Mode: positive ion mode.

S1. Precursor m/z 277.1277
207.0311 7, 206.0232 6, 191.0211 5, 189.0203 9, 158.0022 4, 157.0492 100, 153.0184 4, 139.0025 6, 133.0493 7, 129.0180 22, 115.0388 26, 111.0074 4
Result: [M+H]+ of C12H20O7, probably Triethyl citrate, CCOC(=O)CC(O)(CC(=O)OCC)C(=O)OCC. Confidence 0.74. RT = 2.1 min.
Peak formulas, by exact mass: 111.0074 = C5H3O3+ | 115.0388 = C5H7O3+ | 129.0180 = C5H5O4+ | 133.0493 = C5H9O4+ | 157.0492 = C7H9O4+
Ranked candidates for C12H20O7 [M+H]+: Triethyl citrate, CCOC(=O)CC(O)(CC(=O)OCC)C(=O)OCC 0.74 | something else 0.26

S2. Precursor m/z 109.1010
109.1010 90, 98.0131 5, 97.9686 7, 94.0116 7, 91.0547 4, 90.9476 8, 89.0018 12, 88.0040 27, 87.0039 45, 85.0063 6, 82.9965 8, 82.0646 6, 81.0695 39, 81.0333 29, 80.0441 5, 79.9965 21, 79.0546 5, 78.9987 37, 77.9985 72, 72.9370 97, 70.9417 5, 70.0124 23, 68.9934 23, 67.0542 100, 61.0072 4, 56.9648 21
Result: Best ion formula, uncertain: C8H13+. Much of the strong signal is not assigned to this ion. RT = 2.1 min

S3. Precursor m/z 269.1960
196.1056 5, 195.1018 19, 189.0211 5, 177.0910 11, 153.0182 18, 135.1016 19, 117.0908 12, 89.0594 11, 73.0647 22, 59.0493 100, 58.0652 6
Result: Tentatively Diglyme, COCCOCCOC (C6H14O3, [2M+H]+). Class: Organooxygen compounds. This ion alone may not settle the call. Confidence 0.64. RT = 2.1 min.
Peak formulas, by exact mass: 59.0493 = C3H7O+ | 73.0647 = C4H9O+ | 89.0594 = C4H9O2+ | 117.0908 = C6H13O2+ | 135.1016 = C6H15O3+

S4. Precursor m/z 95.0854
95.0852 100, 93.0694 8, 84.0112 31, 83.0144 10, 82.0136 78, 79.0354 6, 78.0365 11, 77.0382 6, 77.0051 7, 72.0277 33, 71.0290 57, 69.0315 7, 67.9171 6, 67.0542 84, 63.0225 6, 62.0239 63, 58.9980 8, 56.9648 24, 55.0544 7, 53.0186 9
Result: Composition C7H11+; not identified further. A better scan would help confirm this. RT = 2.0 min

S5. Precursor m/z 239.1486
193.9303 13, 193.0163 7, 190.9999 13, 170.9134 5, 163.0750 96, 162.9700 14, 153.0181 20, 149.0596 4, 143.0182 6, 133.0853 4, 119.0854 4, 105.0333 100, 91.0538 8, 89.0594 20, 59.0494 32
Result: Best ion formula, uncertain: C10H23O6+. A better scan would help confirm this. RT = 2.0 min

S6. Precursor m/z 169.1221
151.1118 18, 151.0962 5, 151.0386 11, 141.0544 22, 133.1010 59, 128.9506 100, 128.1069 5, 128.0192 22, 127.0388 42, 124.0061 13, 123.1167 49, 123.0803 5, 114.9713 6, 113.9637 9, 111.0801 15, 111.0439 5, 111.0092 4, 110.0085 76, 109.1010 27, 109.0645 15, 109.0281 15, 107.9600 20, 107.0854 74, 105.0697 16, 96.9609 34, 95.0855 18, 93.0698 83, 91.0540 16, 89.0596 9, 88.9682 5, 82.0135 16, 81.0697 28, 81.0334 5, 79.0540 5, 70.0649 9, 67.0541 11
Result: Likely formula C10H16O2 ([M+H]+, ion C10H17O2+). Confidence 0.90. RT = 1.9 min.
Peak formulas, by exact mass: 67.0541 = C5H7+ | 79.0540 = C6H7+ (loss of C4H10O2) | 81.0334 = C5H5O+ (loss of C5H12O) | 81.0697 = C6H9+ (loss of C4H8O2) | 91.0540 = C7H7+ (loss of C3H10O2) | 93.0698 = C7H9+ (loss of C3H8O2) | 95.0855 = C7H11+ (loss of C3H6O2) | 105.0697 = C8H9+ (loss of C2H8O2) | 107.0854 = C8H11+ (loss of C2H6O2) | 109.0645 = C7H9O+ (loss of C3H8O) | 109.1010 = C8H13+ (loss of C2H4O2) | 111.0439 = C6H7O2+ (loss of C4H10) | 111.0801 = C7H11O+ (loss of C3H6O) | 123.0803 = C8H11O+ (loss of C2H6O) | 123.1167 = C9H15+ (loss of CH2O2) | 133.1010 = C10H13+ (loss of 2 H2O) | 151.1118 = C10H15O+ (loss of H2O)

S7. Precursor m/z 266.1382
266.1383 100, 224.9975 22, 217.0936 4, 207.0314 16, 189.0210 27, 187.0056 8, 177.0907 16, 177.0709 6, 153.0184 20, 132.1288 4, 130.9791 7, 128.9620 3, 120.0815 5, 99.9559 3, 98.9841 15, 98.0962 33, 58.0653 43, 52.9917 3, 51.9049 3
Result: Best ion formula, uncertain: C14H20NO4+. A better scan would help confirm this. Confidence 0.72. RT = 2.1 min.
Peak formulas, by exact mass: 58.0653 = C3H8N+ | 98.0962 = C6H12N+ | 120.0815 = C8H10N+ | 153.0184 = C7H5O4+ | 177.0907 = C11H13O2+ (loss of C3H7NO2) | 266.1383 = C14H20NO4+ precursor

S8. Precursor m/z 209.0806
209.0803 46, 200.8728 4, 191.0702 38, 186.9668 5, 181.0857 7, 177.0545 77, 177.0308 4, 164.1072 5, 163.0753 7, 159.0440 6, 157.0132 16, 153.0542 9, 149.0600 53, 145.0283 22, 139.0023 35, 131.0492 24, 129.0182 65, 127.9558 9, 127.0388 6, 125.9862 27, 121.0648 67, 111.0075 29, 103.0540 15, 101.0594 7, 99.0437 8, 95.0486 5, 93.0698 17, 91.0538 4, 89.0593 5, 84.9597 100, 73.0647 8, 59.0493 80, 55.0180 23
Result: Composition C11H13O4+; not identified further. Confidence 1.00. RT = 2.0 min.
Peak formulas, by exact mass: 55.0180 = C3H3O+ | 59.0493 = C3H7O+ | 73.0647 = C4H9O+ | 89.0593 = C4H9O2+ | 91.0538 = C7H7+ | 93.0698 = C7H9+ | 95.0486 = C6H7O+ | 99.0437 = C5H7O2+ | 101.0594 = C5H9O2+ | 103.0540 = C8H7+ | 111.0075 = C5H3O3+ (loss of C6H10O) | 121.0648 = C8H9O+ (loss of C3H4O3) | 127.0388 = C6H7O3+ (loss of C5H6O) | 129.0182 = C5H5O4+ (loss of C6H8) | 131.0492 = C9H7O+ (loss of C2H6O3) | 145.0283 = C9H5O2+ (loss of C2H8O2) | 149.0600 = C9H9O2+ (loss of C2H4O2) | 153.0542 = C8H9O3+ (loss of C3H4O) | 159.0440 = C10H7O2+ (loss of CH6O2) | 163.0753 = C10H11O2+ (loss of CH2O2) | 177.0545 = C10H9O3+ (loss of CH4O) | 181.0857 = C10H13O3+ (loss of CO) | 191.0702 = C11H11O3+ (loss of H2O) | 209.0803 = C11H13O4+ precursor
Ranked candidates for C11H12O4 [M+H]+: Sinapaldehyde, COc1cc(C=CC=O)cc(OC)c1O 0.19 | Methyl ferulate, COC(=O)C=Cc1ccc(O)c(OC)c1 0.06 | something else 0.75

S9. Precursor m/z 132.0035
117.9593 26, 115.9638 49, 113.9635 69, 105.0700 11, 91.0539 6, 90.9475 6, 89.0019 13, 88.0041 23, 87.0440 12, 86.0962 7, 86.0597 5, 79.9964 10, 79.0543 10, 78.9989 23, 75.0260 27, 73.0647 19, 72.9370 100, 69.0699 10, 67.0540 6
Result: No formula scored well. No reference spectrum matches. RT = 1.9 min

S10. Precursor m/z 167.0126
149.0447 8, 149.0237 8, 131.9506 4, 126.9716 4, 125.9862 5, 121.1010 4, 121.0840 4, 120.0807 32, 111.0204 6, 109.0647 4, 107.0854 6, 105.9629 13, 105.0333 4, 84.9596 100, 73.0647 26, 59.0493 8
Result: By mass alone: 59.0493 C3H7O+. No formula scored well. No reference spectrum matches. RT = 2.0 min

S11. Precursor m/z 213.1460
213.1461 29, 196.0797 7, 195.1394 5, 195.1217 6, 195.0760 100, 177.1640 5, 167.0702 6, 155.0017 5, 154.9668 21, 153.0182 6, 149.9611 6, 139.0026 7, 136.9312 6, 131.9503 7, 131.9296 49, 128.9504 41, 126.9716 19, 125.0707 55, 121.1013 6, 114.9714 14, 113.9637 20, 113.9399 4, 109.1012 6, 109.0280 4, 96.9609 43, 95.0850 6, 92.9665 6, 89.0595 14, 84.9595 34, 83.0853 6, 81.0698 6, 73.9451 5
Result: Best ion formula, uncertain: C10H22NaO3+. This ion alone may not settle the call. Much of the strong signal is not assigned to this ion. RT = 2.0 min

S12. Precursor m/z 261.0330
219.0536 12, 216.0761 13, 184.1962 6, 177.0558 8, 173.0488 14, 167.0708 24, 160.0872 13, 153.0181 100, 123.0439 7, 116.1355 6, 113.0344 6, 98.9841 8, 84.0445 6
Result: No formula scored well. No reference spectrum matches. RT = 1.9 min

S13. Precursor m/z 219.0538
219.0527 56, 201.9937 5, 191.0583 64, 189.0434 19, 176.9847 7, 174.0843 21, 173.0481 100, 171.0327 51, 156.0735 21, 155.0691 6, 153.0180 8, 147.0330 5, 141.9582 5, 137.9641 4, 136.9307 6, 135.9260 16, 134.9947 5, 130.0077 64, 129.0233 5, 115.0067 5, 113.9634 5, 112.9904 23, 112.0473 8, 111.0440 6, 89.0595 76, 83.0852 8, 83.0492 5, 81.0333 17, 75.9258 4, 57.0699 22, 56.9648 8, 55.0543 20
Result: Losses from the precursor: CO to 191.0583, CH2O to 189.0434, CH2O2 to 173.0481. By mass alone: 111.0440 C6H7O2+, 89.0595 C4H9O2+, 83.0852 C6H11+, 83.0492 C5H7O+, 81.0333 C5H5O+, 57.0699 C4H9+, 55.0543 C4H7+. Often a marker: 89.0595 (polyethylene glycol unit); isomers are possible. No formula scored well. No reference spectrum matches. RT = 2.0 min

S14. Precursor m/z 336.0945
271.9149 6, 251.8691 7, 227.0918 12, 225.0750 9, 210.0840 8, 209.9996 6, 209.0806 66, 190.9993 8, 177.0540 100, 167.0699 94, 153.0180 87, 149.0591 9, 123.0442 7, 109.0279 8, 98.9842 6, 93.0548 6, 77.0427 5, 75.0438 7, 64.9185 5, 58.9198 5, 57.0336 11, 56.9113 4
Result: Best ion formula, uncertain: C9H22NO10S+. A better scan would help confirm this. Confidence 0.68. RT = 2.0 min.
Peak formulas, by exact mass: 57.0336 = C3H5O+ | 75.0438 = C3H7O2+ | 77.0427 = C3H9S+ | 93.0548 = C3H9O3+ | 109.0279 = C6H5O2+ | 123.0442 = C7H7O2+ | 149.0591 = C9H9O2+ | 153.0180 = C7H5O4+ | 167.0699 = C9H11O3+
Ranked candidates for C9H18O10S [M+NH4]+: O=S(=O)(O)CC1OC(OCC(O)CO)C(O)C(O)C1O 0.41 | O=S(=O)(O)CC1OC(OC(CO)CO)C(O)C(O)C1O 0.06 | something else 0.53

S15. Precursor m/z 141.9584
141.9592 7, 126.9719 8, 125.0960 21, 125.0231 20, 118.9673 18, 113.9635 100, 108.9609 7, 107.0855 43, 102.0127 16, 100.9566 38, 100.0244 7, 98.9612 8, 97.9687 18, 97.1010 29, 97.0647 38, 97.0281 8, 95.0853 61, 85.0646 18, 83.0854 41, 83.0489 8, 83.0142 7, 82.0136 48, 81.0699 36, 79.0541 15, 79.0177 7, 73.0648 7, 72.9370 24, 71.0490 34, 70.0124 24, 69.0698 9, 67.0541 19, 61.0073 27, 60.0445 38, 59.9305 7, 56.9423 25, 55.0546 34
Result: Reads as iron adduct ion (FeC3H4NO2+). Confidence 0.97. RT = 2.0 min

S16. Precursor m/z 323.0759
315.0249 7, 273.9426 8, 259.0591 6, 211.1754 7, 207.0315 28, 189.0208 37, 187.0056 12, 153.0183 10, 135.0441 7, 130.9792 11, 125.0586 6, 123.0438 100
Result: Best ion formula, uncertain: C15H15O8+. Confidence 0.73. RT = 2.0 min.
Peak formulas, by exact mass: 123.0438 = C7H7O2+ | 125.0586 = C7H9O2+ | 135.0441 = C8H7O2+ | 153.0183 = C7H5O4+ | 259.0591 = C14H11O5+ (loss of CH2O2 + H2O)
Ranked candidates for C15H14O8 [M+H]+: Dulcisflavan, Oc1ccc(C2Oc3c(O)c(O)c(O)c(O)c3CC2O)cc1O 0.15 | something else 0.85

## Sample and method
Listed for the study as a whole: Aspergillaceae sp., Meruliaceae sp.
Mass spectrometer: Q Exactive Plus
Extract: 50/50 methanol/water
Material: unwetted wood shavings
Title: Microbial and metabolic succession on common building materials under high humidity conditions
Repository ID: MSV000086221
